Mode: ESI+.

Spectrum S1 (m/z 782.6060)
764.6879 : 220; 723.5599 : 231; 641.6409 : 195; 446.3793 : 48; 420.3482 : 793 (C26H46NO3+); 392.3435 : 999; 391.4070 : 357; 390.3869 : 57; 363.3353 : 180
Result: The ion is C45H85NO7P+. Class: Glycerophospholipids. This scan alone may not settle the call. Estimated probability 0.95. Elutes at 3729 s.

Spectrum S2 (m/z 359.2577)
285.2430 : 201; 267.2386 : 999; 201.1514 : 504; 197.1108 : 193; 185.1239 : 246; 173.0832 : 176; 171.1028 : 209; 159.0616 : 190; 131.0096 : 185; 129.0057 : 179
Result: Tentative composition C23H35O3+. Some main peaks are unassigned, so the spectrum may be mixed. Elutes at 3734 s.

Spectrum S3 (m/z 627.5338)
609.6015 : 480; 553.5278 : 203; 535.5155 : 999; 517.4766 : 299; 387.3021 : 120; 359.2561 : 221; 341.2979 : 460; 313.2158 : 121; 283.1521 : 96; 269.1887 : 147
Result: Tentative composition C41H71O4+. Elutes at 3737 s.

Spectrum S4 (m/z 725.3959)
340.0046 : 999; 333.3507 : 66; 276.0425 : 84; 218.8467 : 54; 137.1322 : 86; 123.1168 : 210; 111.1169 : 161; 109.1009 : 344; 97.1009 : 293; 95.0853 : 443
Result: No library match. No confident formula. Fragments with one fitting formula: 137.1322 C10H17+, 123.1168 C9H15+, 111.1169 C8H15+, 109.1009 C8H13+, 97.1009 C7H13+, 95.0853 C7H11+. Elutes at 3739 s.

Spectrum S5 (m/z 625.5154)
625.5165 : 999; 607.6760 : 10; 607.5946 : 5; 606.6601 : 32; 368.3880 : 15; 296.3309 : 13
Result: Tentative composition C39H70NaO4+. This ion alone may not settle the call. Elutes at 3740 s.

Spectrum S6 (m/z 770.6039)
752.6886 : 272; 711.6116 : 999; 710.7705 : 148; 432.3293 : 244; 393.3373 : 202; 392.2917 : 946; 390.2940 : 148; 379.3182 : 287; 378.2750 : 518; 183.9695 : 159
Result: Tentative composition C44H85NO7P+. Elutes at 3749 s.

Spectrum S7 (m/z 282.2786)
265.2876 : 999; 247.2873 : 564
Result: The ion is C18H36NO+. This scan alone may not settle the call. Some main peaks are unassigned, so the spectrum may be mixed. Elutes at 3750 s.

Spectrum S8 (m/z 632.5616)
614.6192 : 409; 613.6112 : 283; 339.2902 : 176 (C21H39O3+); 293.3035 : 617; 292.3006 : 539 (C20H38N+); 282.2790 : 200 (C18H36NO+); 267.2879 : 276; 266.2852 : 511 (C18H36N+); 265.2722 : 297; 264.2688 : 999 (C18H34N+)
Result: Tentative composition C40H74NO4+. This ion alone may not settle the call. Estimated probability 0.89. Elutes at 3753 s.

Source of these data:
Organism or sample type: Homo sapiens
MS platform: LTQ Orbitrap Velos
Study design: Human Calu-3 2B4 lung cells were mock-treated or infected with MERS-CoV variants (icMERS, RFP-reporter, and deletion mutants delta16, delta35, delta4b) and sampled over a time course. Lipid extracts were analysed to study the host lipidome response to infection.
Method: lipidomics, positive mode
Material: Calu-3 2B4 cells
Time: 24 hours
Treatment: icMERS-CoV infection
Data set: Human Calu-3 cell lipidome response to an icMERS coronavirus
